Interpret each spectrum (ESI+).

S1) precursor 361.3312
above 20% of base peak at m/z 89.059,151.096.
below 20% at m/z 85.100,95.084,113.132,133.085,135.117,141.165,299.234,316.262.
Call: Tentatively 2-[2-(2-pentadecoxyethoxy)ethoxy]ethanol, CCCCCCCCCCCCCCCOCCOCCOCCO or a related isomer (C21H44O4, [M+H]+). Class: Organooxygen compounds. This scan alone may not settle the call. (p = 0.62). tR 413 s.
Possible structures for C21H44O4 [M+H]+ (probability): 0.62 2-[2-(2-pentadecoxyethoxy)ethoxy]ethanol, CCCCCCCCCCCCCCCOCCOCCOCCO; 0.38 other
Fragment ions: 95.084 C7H11+; 151.096 C6H15O4+

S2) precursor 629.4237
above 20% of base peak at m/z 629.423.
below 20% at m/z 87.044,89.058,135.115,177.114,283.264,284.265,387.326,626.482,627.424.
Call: Ion formula C32H62NaO10+; adduct and structure open. This scan alone may not settle the call. tR 414 s.

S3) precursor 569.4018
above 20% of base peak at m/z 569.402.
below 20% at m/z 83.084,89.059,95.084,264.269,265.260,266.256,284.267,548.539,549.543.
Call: Tentative composition C30H58NaO8+. This scan alone may not settle the call. tR 415 s.

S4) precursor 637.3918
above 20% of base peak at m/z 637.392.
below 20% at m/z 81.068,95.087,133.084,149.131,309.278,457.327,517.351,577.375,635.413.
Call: Tentative composition C33H58NaO10+. The call may need more than this one scan. tR 415 s.

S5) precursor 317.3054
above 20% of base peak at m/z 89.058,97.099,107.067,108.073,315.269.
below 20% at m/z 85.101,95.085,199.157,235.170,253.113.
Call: Ion formula C19H41O3+; adduct and structure open. This scan alone may not settle the call. Some main peaks are unassigned, so the spectrum may be mixed. tR 415 s.

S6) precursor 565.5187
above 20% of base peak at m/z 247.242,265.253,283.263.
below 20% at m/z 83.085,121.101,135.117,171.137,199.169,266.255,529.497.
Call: Ion formula C36H69O4+; adduct and structure open. tR 417 s.

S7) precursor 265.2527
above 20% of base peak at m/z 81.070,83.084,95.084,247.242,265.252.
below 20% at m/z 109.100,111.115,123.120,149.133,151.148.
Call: Ion formula C18H33O+; adduct and structure open. Class: Fatty Acyls. This scan alone may not settle the call. (p = 0.98). tR 421 s.
Fragment ions: 81.070 C6H9+; 83.084 C6H11+; 95.084 C7H11+; 151.148 C11H19+; 247.242 C18H31+ (H2O lost); 265.252 precursor

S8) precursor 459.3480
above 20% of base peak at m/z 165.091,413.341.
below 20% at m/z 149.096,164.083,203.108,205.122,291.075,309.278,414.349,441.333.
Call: Ion C29H47O4+, likely [M+H]+ of C29H46O4; structure open. Class: Prenol lipids. (p = 0.86). tR 421 s.
Fragment ions: 149.096 C10H13O+; 165.091 C10H13O2+; 205.122 C13H17O2+; 309.278 C20H37O2+; 413.341 C28H45O2+ (CH2O2 lost); 414.349 C28H46O2+•; 441.333 C29H45O3+ (H2O lost)

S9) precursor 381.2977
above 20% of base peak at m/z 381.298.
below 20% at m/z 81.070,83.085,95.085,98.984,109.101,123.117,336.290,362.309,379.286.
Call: Ion formula C21H42NaO4+; adduct and structure open. Another ion of the same compound would help confirm this. tR 422 s.

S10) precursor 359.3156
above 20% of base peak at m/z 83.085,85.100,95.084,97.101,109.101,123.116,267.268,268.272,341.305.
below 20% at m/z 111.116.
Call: Likely the lipid MG 18:0 (C21H42O4, [M+H]+). (p = 0.75). tR 423 s.
Fragment ions: 83.085 C6H11+; 95.084 C7H11+; 97.101 C7H13+; 109.101 C8H13+; 111.116 C8H15+; 123.116 C9H15+; 267.268 C18H35O+ (C3H8O3 lost); 341.305 C21H41O3+ (H2O lost)

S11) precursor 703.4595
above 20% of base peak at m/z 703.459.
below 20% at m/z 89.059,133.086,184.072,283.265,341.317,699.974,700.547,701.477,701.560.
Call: Fragments with one fitting formula: 133.086 C6H13O3+, 89.059 C4H9O2+. Commonly read as 133.086 (polyethylene glycol unit), 89.059 (polyethylene glycol unit), though other structures fit. tR 425 s.

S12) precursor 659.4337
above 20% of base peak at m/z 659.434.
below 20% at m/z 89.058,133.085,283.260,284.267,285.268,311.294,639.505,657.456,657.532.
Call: Tentative composition C33H64NaO11+. Another ion of the same compound would help confirm this. tR 426 s.

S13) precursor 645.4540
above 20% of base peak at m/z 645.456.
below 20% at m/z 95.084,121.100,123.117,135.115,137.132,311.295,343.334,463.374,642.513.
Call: Tentative composition C33H66NaO10+. Another ion of the same compound would help confirm this. tR 427 s.

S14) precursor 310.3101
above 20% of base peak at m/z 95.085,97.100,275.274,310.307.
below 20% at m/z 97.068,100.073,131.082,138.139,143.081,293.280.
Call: A weak lead: FA 20:1 amide, C20H39NO, [M+H]+. tR 428 s.

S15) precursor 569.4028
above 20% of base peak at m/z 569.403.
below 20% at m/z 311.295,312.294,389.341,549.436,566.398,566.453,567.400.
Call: Tentative composition C30H58NaO8+. Another ion of the same compound would help confirm this. tR 456 s.

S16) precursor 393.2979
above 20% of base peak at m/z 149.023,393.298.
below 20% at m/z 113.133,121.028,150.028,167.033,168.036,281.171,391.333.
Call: Ion C22H42NaO4+, likely [M+Na]+ of C22H42O4; structure open. tR 461 s.

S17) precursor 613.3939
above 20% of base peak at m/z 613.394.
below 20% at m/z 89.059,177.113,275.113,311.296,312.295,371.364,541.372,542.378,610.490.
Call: Fragments with one fitting formula: 89.059 C4H9O2+. tR 463 s.

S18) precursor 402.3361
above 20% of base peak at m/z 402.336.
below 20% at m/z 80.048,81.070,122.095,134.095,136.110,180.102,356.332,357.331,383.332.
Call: Fragments with one fitting formula: 122.095 C8H12N+, 81.070 C6H9+. tR 464 s.

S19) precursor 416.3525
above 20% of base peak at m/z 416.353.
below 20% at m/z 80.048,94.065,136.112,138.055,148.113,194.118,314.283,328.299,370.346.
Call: Ion C27H46NO2+, likely [M+H]+ of C27H45NO2; structure open. (p = 0.77). tR 471 s.
Fragment ions: 80.048 C5H6N+; 94.065 C6H8N+; 136.112 C9H14N+; 138.055 C7H8NO2+; 314.283 C22H36N+; 328.299 C23H38N+ (C4H8O2 lost); 370.346 C26H44N+ (CH2O2 lost); 416.353 precursor

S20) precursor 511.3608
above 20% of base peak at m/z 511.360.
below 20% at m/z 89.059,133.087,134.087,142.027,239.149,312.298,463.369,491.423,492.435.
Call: Tentative composition C29H51O7+. This scan alone may not settle the call. tR 473 s.

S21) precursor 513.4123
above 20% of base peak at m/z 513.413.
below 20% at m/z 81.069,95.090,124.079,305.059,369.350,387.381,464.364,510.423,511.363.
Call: Ion formula C28H58NaO6+; adduct and structure open. Another ion of the same compound would help confirm this. tR 475 s.

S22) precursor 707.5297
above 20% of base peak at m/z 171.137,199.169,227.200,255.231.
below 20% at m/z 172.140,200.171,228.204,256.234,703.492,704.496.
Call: Tentative composition C38H75O11+. (p = 0.54). tR 477 s.
Possible structures for C38H74O11 [M+H]+ (probability): 0.14 CCCCCCCCCCCCCC(=O)OCCOCCOCCOCCOCCOCCOCCOCCOC(=O)CCCCCCC (in silico); 0.86 other
Fragment ions: 171.137 C10H19O2+; 199.169 C12H23O2+; 227.200 C14H27O2+; 255.231 C16H31O2+

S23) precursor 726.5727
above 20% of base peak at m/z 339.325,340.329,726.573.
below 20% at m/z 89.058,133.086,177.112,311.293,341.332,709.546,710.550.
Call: Ion C38H80NO11+, likely [M+NH4]+ of C38H76O11; structure open. (p = 0.77). tR 482 s.
Possible structures for C38H76O11 [M+NH4]+ (probability): 0.23 CCCCCCCCC=CCCCCCCCCOCCOCCOCCOCCOCCOCCOCCOCCOCCOCCO; 0.11 CCCCCCCCCCCCCCCCCCCC(=O)OCCOCCOCCOCCOCCOCCOCCOCCOCCO (in silico); 0.66 other
Fragment ions: 339.325 C22H43O2+; 726.573 precursor

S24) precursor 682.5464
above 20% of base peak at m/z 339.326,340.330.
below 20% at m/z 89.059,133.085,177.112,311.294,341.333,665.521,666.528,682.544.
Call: Ion C36H76NO10+, likely [M+NH4]+ of C36H72O10; structure open. (p = 0.87). tR 483 s.
Possible structures for C36H72O10 [M+NH4]+ (probability): 0.18 CCCCCCCCCCCCCCCCCCCC(=O)OCCOCCOCCOCCOCCOCCOCCOCCO (in silico); 0.05 CCCCCCCCC=CCCCCCCCCOCCOCCOCCOCCOCCOCCOCCOCCOCCO; 0.77 other
Fragment ions: 339.326 C22H43O2+; 682.544 precursor

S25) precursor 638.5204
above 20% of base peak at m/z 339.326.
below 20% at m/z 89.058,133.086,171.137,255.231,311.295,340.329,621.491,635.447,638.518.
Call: Ion C34H72NO9+, likely [M+NH4]+ of C34H68O9; structure open. tR 485 s.

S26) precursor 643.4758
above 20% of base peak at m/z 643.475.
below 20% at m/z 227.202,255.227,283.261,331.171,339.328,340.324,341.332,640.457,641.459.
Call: Ion C34H68NaO9+, likely [M+Na]+ of C34H68O9; structure open. tR 487 s.

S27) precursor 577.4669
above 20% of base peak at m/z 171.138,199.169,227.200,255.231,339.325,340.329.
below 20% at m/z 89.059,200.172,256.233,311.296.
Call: Ion C32H65O8+, likely [M+H]+ of C32H64O8; structure open. (p = 0.73). tR 488 s.
Possible structures for C32H64O8 [M+H]+ (probability): 0.30 CCCCCCCCCCCC(=O)OCCOCCOCCOCCOCCOCCOCCCCCCCC; 0.20 CCCCCCCCCCOCCOCCOCCOCCOCCOCCOC(=O)CCCCCCCCC; 0.50 other
Fragment ions: 171.138 C10H19O2+; 199.169 C12H23O2+; 227.200 C14H27O2+; 255.231 C16H31O2+; 339.325 C22H43O2+

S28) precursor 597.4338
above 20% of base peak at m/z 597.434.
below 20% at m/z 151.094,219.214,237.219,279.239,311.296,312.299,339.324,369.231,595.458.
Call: Tentative composition C32H62NaO8+. Another ion of the same compound would help confirm this. tR 489 s.

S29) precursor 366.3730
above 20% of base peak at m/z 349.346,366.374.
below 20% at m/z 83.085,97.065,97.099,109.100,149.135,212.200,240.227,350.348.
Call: Precursor loses NH3 to 349.346. Fragments with one fitting formula: 83.085 C6H11+. tR 507 s.

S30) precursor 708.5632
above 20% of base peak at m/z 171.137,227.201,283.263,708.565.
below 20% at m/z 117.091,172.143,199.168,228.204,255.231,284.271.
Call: Ion C38H78NO10+, likely [M+NH4]+ of C38H74O10; structure open. tR 510 s.

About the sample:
Source: Homo sapiens
Mass spectrometer: maXis
Preparation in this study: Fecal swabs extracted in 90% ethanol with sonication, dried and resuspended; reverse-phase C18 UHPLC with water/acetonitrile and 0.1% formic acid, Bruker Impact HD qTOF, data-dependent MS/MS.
Extract: 90% ethanol
Material: feces (swab extract)
Study: AMG 500 09202016
Keywords: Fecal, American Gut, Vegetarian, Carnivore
